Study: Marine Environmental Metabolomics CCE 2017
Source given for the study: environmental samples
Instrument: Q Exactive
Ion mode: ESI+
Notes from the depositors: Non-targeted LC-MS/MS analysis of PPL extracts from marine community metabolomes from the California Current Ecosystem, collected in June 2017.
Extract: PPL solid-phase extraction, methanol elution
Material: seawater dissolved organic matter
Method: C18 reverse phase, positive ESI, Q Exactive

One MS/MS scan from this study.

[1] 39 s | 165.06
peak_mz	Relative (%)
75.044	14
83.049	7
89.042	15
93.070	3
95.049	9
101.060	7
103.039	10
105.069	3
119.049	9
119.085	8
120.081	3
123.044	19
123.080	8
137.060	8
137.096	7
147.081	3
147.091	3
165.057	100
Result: Fragments with one fitting formula: 120.081 C8H10N+, 119.085 C9H11+, 105.069 C8H9+, 103.039 C4H7O3+, 93.070 C7H9+, 75.044 C3H7O2+. No confident formula. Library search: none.
